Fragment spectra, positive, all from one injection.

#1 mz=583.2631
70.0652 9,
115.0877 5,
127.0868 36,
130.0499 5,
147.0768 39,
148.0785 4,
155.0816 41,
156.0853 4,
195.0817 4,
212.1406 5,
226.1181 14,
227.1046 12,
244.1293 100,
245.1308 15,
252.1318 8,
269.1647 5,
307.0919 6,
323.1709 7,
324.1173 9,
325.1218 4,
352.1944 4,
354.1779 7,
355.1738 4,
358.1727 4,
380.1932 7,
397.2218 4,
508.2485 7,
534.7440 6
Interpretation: Small ions: 147.0768 C5H11N2O3+, 130.0499 C5H8NO3+, 70.0652 C4H8N+. Observed at 2.3 min.

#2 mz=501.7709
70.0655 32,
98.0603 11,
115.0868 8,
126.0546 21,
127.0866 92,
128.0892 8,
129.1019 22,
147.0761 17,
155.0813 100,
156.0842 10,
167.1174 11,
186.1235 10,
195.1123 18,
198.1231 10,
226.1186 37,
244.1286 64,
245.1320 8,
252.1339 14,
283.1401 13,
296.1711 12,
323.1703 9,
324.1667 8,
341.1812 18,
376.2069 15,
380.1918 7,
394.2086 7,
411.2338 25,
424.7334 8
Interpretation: Small ions: 115.0868 C5H11N2O+, 70.0655 C4H8N+. Commonly read as 70.0655 (proline immonium), though other structures fit. Observed at 2.3 min.

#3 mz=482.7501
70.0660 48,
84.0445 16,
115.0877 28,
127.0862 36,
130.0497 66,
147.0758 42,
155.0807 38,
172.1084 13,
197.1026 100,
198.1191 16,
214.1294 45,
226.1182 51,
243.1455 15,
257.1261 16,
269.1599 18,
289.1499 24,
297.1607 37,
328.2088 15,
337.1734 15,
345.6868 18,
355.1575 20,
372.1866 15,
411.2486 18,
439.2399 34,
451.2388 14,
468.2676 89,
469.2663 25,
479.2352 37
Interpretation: Small ions: 172.1084 C7H14N3O2+, 130.0497 C5H8NO3+, 115.0877 C5H11N2O+, 84.0445 C4H6NO+, 70.0660 C4H8N+. Commonly read as 84.0445 (glutamate or glutamine fragment), 70.0660 (proline immonium), though other structures fit. Observed at 2.3 min.

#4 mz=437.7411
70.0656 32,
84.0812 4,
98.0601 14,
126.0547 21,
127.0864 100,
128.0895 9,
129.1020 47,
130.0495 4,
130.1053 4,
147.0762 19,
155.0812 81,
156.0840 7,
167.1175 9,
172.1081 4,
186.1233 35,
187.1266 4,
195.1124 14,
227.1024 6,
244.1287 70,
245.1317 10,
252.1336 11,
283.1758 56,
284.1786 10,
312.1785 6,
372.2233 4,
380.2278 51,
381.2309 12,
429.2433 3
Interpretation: Small ions: 147.0762 C5H11N2O3+, 70.0656 C4H8N+. Commonly read as 70.0656 (proline immonium), though other structures fit. Observed at 2.3 min.

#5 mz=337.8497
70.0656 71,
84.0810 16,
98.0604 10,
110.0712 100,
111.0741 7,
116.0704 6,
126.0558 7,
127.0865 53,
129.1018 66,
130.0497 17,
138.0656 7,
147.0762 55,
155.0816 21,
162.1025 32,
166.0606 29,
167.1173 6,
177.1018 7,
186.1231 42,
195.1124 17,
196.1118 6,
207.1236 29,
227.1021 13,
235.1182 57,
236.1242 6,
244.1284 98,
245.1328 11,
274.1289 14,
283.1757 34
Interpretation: Small ions: 130.0497 C5H8NO3+, 126.0558 C6H8NO2+, 116.0704 C5H10NO2+, 110.0712 C5H8N3+, 98.0604 C5H8NO+, 84.0810 C5H10N+, 70.0656 C4H8N+. Commonly read as 110.0712 (histidine immonium), 84.0810 (lysine or pipecolate immonium), 70.0656 (proline immonium), though other structures fit. Observed at 2.3 min.

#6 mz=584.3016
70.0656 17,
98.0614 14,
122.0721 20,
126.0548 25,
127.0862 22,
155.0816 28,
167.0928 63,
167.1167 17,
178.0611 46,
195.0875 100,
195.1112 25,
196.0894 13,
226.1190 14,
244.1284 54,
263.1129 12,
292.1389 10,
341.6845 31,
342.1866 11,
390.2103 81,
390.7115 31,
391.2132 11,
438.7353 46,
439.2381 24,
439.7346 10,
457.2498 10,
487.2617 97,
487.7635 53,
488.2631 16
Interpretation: Small ions: 70.0656 C4H8N+. Commonly read as 70.0656 (proline immonium), though other structures fit. Observed at 2.3 min.

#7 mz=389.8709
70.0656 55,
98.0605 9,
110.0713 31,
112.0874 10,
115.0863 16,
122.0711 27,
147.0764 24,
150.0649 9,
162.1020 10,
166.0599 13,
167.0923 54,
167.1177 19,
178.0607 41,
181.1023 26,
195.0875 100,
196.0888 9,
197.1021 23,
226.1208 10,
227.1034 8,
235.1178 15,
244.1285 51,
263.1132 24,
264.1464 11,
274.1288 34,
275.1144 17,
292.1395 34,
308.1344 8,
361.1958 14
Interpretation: Small ions: 147.0764 C5H11N2O3+, 122.0711 C6H8N3+, 112.0874 C5H10N3+, 110.0713 C5H8N3+, 98.0605 C5H8NO+, 70.0656 C4H8N+. Commonly read as 110.0713 (histidine immonium), 70.0656 (proline immonium), though other structures fit. Observed at 2.3 min.

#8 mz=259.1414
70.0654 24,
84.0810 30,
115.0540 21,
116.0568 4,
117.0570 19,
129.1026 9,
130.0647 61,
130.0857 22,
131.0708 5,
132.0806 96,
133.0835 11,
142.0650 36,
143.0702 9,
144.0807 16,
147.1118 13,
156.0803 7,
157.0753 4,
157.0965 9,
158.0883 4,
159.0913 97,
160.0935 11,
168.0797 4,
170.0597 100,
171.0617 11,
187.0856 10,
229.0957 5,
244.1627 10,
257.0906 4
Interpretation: Small ions: 132.0806 C9H10N+, 84.0810 C5H10N+, 70.0654 C4H8N+. Commonly read as 84.0810 (lysine or pipecolate immonium), 70.0654 (proline immonium), though other structures fit. Observed at 2.4 min.

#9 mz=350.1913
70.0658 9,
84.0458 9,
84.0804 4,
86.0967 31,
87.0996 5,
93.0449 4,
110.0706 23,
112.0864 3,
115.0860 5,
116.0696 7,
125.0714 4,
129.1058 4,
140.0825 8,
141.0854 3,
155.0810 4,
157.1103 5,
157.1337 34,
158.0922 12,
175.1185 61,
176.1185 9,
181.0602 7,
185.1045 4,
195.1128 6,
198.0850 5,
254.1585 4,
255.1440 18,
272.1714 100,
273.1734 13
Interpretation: Small ions: 140.0825 C6H10N3O+, 86.0967 C5H12N+, 70.0658 C4H8N+. Commonly read as 86.0967 (leucine or isoleucine immonium), though other structures fit. Observed at 2.4 min.

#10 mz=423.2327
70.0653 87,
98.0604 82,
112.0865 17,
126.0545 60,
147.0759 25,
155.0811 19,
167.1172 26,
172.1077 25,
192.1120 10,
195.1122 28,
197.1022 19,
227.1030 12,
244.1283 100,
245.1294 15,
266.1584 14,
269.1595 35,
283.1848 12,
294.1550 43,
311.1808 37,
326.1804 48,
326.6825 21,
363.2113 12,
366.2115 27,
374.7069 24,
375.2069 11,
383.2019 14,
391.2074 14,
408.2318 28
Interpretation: Precursor loses CH4O to 391.2074, C2H4O2 to 363.2113. Small ions: 98.0604 C5H8NO+, 70.0653 C4H8N+. Commonly read as 70.0653 (proline immonium), though other structures fit. Observed at 2.4 min.

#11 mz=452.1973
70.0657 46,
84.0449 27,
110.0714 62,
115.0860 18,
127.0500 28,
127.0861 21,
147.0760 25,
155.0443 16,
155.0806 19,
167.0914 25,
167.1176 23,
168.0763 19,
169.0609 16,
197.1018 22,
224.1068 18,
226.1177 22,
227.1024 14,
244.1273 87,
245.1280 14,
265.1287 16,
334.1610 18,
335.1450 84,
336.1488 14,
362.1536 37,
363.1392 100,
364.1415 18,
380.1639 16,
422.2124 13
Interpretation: Small ions: 169.0609 C7H9N2O3+, 127.0500 C5H7N2O2+, 110.0714 C5H8N3+, 84.0449 C4H6NO+, 70.0657 C4H8N+. Commonly read as 110.0714 (histidine immonium), 84.0449 (glutamate or glutamine fragment), 70.0657 (proline immonium), though other structures fit. Observed at 2.4 min.

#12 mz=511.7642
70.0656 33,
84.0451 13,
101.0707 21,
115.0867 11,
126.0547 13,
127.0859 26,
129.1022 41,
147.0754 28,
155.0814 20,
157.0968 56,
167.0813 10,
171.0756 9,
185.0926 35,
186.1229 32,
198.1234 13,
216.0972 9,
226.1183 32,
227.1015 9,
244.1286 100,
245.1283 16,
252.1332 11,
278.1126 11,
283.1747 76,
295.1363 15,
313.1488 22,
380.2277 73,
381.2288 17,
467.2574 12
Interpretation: Small ions: 115.0867 C5H11N2O+, 101.0707 C4H9N2O+, 84.0451 C4H6NO+, 70.0656 C4H8N+. Commonly read as 70.0656 (proline immonium), though other structures fit. Observed at 2.4 min.

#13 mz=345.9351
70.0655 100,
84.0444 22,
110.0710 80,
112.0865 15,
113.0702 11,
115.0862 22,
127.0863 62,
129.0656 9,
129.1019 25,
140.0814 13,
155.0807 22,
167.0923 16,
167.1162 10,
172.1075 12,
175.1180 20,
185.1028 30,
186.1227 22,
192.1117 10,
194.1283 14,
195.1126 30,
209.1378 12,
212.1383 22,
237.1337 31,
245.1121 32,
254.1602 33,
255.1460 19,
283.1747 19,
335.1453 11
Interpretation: Small ions: 110.0710 C5H8N3+, 84.0444 C4H6NO+, 70.0655 C4H8N+. Commonly read as 110.0710 (histidine immonium), 84.0444 (glutamate or glutamine fragment), 70.0655 (proline immonium), though other structures fit. Observed at 2.4 min.

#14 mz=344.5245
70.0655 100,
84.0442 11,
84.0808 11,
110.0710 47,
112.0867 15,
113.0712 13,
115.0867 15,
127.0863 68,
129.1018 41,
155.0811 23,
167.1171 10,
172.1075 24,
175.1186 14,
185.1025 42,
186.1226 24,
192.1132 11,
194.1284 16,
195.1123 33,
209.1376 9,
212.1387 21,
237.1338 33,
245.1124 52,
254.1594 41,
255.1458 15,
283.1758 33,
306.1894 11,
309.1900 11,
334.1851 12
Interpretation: Small ions: 115.0867 C5H11N2O+, 113.0712 C5H9N2O+, 112.0867 C5H10N3+, 110.0710 C5H8N3+, 84.0808 C5H10N+, 84.0442 C4H6NO+, 70.0655 C4H8N+. Commonly read as 110.0710 (histidine immonium), 70.0655 (proline immonium), though other structures fit. Observed at 2.4 min.

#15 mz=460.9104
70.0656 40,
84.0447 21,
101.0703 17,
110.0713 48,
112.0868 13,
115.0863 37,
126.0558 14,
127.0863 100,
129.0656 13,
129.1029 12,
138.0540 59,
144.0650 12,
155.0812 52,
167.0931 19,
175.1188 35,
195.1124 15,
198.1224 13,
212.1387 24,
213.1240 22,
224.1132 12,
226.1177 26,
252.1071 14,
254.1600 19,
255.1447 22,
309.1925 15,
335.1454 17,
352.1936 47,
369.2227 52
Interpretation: Small ions: 129.1029 C6H13N2O+, 129.0656 C5H9N2O2+, 126.0558 C6H8NO2+, 115.0863 C5H11N2O+, 112.0868 C5H10N3+, 110.0713 C5H8N3+, 84.0447 C4H6NO+, 70.0656 C4H8N+. Commonly read as 110.0713 (histidine immonium), 84.0447 (glutamate or glutamine fragment), 70.0656 (proline immonium), though other structures fit. Observed at 2.4 min.

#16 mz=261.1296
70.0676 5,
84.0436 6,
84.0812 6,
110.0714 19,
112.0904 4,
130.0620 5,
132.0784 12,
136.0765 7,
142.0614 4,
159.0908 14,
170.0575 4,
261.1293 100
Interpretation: Small ions: 142.0614 C5H8N3O2+. Observed at 2.4 min.

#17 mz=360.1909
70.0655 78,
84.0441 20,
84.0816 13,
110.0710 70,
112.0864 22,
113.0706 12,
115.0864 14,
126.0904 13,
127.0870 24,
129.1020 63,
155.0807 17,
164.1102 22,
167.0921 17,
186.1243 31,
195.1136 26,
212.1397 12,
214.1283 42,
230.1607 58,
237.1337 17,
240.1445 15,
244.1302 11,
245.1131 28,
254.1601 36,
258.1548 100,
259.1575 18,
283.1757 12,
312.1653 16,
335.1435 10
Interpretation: Small ions: 115.0864 C5H11N2O+, 110.0710 C5H8N3+, 84.0816 C5H10N+, 84.0441 C4H6NO+, 70.0655 C4H8N+. Commonly read as 110.0710 (histidine immonium), 84.0441 (glutamate or glutamine fragment), 70.0655 (proline immonium), though other structures fit. Observed at 2.4 min.

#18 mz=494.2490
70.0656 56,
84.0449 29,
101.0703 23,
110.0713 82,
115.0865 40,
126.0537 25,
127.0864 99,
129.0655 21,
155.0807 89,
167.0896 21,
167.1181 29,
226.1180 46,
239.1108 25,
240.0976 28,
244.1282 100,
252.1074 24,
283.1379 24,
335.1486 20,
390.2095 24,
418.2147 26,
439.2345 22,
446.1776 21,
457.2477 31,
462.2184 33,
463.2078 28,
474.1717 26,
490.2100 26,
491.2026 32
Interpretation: Precursor loses CH5N to 463.2078. Small ions: 115.0865 C5H11N2O+, 110.0713 C5H8N3+, 84.0449 C4H6NO+, 70.0656 C4H8N+. Commonly read as 110.0713 (histidine immonium), 84.0449 (glutamate or glutamine fragment), 70.0656 (proline immonium), though other structures fit. Observed at 2.4 min.

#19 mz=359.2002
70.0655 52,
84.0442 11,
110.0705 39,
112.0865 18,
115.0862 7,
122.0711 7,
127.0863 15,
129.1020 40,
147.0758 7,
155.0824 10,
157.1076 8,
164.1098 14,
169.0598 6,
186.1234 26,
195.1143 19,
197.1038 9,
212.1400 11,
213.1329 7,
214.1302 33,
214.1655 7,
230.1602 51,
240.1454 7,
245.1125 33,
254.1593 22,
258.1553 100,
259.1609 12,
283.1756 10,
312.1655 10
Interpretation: Small ions: 155.0824 C7H11N2O2+, 122.0711 C6H8N3+, 84.0442 C4H6NO+, 70.0655 C4H8N+. Commonly read as 70.0655 (proline immonium), though other structures fit. Observed at 2.4 min.

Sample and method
Species: Homo sapiens
Instrument: maXis
Time: time point 7
Extract: methanol
Material: saliva
Data set: SEED - Saliva Metabolomics
Tags: SEED, Saliva
MassIVE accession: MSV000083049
